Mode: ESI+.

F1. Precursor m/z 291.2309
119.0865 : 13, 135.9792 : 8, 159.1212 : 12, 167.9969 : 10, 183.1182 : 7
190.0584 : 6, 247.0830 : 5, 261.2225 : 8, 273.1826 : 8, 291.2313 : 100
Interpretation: Ion formula C17H32NaO2+; adduct and structure open. This ion alone may not settle the call. tR 10.9 min.

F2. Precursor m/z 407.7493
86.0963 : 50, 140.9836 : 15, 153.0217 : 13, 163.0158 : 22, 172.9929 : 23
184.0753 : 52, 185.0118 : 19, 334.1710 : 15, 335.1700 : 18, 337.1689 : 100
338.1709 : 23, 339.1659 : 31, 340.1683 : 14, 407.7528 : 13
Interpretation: Fragments with one fitting formula: 86.0963 C5H12N+. tR 10.9 min.

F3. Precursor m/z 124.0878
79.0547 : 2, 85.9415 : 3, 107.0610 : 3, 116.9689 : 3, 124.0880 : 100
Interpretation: C6H10N3+; most likely C6H9N3 as [M+H]+. No structure assigned. tR 10.5 min.

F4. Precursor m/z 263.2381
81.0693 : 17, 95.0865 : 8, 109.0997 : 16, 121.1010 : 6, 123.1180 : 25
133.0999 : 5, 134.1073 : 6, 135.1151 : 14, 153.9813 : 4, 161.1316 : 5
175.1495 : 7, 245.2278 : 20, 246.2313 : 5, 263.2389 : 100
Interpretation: Ion formula C18H31O+; adduct and structure open. This scan alone may not settle the call. tR 11.1 min.

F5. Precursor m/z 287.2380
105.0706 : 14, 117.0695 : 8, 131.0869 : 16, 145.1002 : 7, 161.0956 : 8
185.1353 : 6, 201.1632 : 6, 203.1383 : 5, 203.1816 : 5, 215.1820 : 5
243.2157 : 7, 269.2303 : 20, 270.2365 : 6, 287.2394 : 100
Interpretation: Ion formula C20H31O+; adduct and structure open. Possibly formed in the source. tR 11.0 min.

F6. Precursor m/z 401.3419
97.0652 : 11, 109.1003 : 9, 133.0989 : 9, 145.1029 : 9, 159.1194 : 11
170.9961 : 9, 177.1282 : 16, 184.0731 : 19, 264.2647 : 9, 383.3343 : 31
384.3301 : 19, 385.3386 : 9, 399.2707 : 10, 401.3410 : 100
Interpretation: Precursor loses H2O to 383.3343. Fragments with one fitting formula: 145.1029 C11H13+. tR 10.7 min.

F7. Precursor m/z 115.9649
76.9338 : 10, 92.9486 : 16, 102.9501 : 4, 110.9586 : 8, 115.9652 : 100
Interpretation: Likely inorganic or metal-containing ion. This scan alone may not settle the call. tR 11.0 min.

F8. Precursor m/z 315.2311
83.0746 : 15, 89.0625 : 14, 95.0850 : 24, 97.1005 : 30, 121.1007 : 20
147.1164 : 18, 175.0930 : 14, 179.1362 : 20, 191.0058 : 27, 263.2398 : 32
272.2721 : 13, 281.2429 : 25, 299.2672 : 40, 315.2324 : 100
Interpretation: Ion formula C19H32NaO2+; adduct and structure open. This ion alone may not settle the call. tR 10.6 min.

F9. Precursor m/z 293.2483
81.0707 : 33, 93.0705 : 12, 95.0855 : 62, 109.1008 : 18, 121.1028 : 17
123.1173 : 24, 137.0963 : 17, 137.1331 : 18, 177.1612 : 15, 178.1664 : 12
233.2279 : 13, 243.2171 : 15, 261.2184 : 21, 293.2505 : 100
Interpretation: C19H33O2+; most likely C19H32O2 as [M+H]+. No structure assigned. tR 10.6 min.

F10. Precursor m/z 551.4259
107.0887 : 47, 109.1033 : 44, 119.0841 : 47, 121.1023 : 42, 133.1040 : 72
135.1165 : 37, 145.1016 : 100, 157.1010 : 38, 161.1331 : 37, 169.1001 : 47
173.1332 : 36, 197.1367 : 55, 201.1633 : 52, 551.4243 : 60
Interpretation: Ion formula C40H55O+; adduct and structure open. tR 11.4 min.

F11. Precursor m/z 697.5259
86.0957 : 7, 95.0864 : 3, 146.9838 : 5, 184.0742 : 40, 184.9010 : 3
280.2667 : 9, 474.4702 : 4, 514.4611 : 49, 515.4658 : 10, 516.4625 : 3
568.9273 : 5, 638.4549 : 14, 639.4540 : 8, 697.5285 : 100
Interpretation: A weak lead: SM 32:1;O2, C37H75N2O6P, [M+Na]+. tR 11.1 min.
Peak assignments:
- 86.0957: C5H12N+
- 95.0864: C7H11+
- 280.2667: C18H34NO+
- 638.4549: C34H66NNaO6P+ (C3H9N lost)
- 639.4540: C33H65N2NaO6P+ (C4H10 lost)
- 697.5285: C37H75N2NaO6P+ precursor

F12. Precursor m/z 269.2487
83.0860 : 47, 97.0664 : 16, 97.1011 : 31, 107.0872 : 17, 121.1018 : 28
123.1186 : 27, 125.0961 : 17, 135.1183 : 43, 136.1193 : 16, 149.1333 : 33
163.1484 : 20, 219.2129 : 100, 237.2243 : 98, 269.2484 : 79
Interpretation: Ion formula C17H33O2+; adduct and structure open. Likely class: Fatty Acyls. tR 10.9 min.
Peak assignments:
- 83.0860: C6H11+
- 97.0664: C6H9O+
- 97.1011: C7H13+
- 107.0872: C8H11+
- 121.1018: C9H13+
- 123.1186: C9H15+
- 125.0961: C8H13O+
- 135.1183: C10H15+
- 219.2129: C16H27+ (CH6O2 lost)
- 237.2243: C16H29O+ (CH4O lost)
- 269.2484: C17H33O2+ precursor

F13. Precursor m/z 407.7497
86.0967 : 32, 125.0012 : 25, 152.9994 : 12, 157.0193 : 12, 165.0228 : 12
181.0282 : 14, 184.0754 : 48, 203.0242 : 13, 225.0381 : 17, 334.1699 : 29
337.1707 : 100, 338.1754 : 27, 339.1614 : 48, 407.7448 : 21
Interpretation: Fragments with one fitting formula: 86.0967 C5H12N+. tR 11.4 min.

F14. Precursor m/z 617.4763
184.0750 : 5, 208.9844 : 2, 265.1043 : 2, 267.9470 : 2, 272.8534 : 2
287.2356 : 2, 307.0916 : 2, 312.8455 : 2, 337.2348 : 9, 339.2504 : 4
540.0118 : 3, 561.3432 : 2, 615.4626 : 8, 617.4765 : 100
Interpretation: Not annotated. tR 11.2 min.

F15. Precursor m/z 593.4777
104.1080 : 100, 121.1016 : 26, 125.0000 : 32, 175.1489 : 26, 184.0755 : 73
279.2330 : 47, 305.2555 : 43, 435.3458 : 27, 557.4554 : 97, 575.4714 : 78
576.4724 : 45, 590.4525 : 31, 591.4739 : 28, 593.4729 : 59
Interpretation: Precursor loses H2O to 575.4714, 2 H2O to 557.4554. Fragments with one fitting formula: 104.1080 C5H14NO+. tR 10.6 min.

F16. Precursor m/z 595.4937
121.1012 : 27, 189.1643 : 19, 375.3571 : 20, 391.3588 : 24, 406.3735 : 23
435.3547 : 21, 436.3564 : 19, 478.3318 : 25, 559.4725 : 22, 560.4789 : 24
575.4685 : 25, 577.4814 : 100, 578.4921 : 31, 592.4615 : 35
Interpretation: Ion formula probably C36H67O6+. tR 10.9 min.
Peak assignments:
- 121.1012: C9H13+
- 189.1643: C14H21+
- 391.3588: C26H47O2+
- 559.4725: C36H63O4+ (2 H2O lost)
- 577.4814: C36H65O5+ (H2O lost)

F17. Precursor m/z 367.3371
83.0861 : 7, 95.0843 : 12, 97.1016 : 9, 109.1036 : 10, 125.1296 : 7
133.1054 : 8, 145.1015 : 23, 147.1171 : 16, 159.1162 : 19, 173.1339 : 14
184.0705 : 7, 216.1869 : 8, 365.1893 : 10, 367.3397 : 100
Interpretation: Fragments with one fitting formula: 173.1339 C13H17+, 97.1016 C7H13+, 83.0861 C6H11+. tR 10.6 min.

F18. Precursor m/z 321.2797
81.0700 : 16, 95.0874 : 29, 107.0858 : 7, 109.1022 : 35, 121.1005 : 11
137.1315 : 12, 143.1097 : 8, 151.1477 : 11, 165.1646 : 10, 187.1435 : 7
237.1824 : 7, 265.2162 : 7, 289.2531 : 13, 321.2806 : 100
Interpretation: A weak lead: FA 20:3 methyl ester, C21H36O2, [M+H]+. tR 11.4 min.
Peak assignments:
- 81.0700: C6H9+
- 95.0874: C7H11+
- 107.0858: C8H11+
- 109.1022: C8H13+
- 151.1477: C11H19+
- 165.1646: C12H21+
- 265.2162: C17H29O2+ (C4H8 lost)
- 289.2531: C20H33O+ (CH4O lost)
- 321.2806: C21H37O2+ precursor

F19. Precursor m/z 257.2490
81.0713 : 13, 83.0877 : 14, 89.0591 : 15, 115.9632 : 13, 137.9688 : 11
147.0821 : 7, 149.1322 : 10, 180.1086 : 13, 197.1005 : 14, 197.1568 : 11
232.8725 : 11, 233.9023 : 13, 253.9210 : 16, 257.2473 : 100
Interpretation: Ion formula probably C16H33O2+. This scan alone may not settle the call. tR 11.2 min.

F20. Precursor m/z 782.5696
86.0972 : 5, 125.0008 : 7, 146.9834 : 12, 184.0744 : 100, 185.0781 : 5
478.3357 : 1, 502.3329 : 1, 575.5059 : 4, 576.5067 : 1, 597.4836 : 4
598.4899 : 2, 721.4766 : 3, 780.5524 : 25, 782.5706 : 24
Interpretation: Ion formula probably C44H81NO8P+. Likely class: Glycerophospholipids. tR 10.9 min.
Peak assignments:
- 86.0972: C5H12N+
- 125.0008: C2H6O4P+
- 184.0744: C5H15NO4P+
- 782.5706: C44H81NO8P+ precursor

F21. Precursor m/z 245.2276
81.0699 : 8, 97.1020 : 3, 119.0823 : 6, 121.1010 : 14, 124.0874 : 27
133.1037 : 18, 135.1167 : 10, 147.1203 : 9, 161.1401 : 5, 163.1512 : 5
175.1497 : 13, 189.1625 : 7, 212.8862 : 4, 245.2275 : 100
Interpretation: Ion formula C18H29+; adduct and structure open. This ion alone may not settle the call. tR 11.2 min.

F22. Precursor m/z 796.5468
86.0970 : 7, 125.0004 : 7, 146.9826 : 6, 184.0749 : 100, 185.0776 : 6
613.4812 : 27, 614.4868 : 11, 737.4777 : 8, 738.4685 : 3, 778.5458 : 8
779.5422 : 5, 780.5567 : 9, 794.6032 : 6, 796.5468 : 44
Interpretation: Ion formula probably C42H80NNaO9P+. tR 11.1 min.
Peak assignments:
- 86.0970: C5H12N+
- 146.9826: C2H5NaO4P+
- 737.4777: C39H71NaO9P+ (C3H9N lost)
- 778.5458: C42H78NNaO8P+ (H2O lost)
- 796.5468: C42H80NNaO9P+ precursor

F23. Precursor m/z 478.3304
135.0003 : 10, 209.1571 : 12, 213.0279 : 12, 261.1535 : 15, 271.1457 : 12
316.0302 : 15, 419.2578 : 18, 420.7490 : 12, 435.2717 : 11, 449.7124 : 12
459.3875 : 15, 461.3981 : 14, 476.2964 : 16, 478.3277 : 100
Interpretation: Ion formula probably C24H49NO6P+. This scan alone may not settle the call. tR 10.9 min.

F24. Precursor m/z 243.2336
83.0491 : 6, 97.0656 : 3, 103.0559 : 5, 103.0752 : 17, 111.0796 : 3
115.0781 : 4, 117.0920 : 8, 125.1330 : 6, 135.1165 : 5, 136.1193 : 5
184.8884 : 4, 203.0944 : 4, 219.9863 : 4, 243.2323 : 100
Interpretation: C15H31O2+; most likely C15H30O2 as [M+H]+. No structure assigned. tR 10.7 min.

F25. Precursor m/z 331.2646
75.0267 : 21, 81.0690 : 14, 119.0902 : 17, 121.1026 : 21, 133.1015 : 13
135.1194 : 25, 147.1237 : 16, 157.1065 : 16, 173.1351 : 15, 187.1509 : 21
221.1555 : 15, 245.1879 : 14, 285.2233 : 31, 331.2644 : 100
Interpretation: Ion formula C22H35O2+; adduct and structure open. tR 10.8 min.

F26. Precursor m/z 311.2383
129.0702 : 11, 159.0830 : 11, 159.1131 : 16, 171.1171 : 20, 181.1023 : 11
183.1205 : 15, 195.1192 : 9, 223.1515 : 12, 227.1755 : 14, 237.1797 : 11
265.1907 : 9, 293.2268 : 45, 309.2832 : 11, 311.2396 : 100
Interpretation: Ion formula probably C22H31O+. tR 10.8 min.

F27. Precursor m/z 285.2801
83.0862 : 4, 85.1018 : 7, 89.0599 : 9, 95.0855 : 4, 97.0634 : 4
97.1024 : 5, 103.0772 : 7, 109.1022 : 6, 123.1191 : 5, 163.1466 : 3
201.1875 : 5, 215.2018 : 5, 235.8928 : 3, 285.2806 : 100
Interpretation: Ion formula C18H37O2+; adduct and structure open. tR 11.1 min.

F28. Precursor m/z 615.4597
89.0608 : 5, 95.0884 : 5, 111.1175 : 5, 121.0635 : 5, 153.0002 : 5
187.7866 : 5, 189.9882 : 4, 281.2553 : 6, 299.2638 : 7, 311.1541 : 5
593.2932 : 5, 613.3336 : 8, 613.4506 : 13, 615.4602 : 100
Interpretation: Ion formula probably C36H64NaO6+. This scan alone may not settle the call. tR 10.7 min.

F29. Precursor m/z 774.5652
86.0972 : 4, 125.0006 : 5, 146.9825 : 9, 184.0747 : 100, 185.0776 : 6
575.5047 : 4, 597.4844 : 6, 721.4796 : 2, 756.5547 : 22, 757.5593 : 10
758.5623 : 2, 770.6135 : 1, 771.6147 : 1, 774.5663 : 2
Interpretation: C42H81NO9P+; most likely C42H80NO9P as [M+H]+. No structure assigned. Likely class: Glycerophospholipids. tR 11.0 min.
Peak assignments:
- 86.0972: C5H12N+
- 125.0006: C2H6O4P+
- 184.0747: C5H15NO4P+
- 575.5047: C37H67O4+
- 756.5547: C42H79NO8P+ (H2O lost)
- 774.5663: C42H81NO9P+ precursor

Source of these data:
Sample origin: Homo sapiens
MS platform: maXis 4G
Preparation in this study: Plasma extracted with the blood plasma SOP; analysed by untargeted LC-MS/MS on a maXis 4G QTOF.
Material: blood plasma
Clinical group: healthy
Title: Nobel twin study blood plasma
Keywords: blood, serum, twins, NAFLD, Cirrhosis
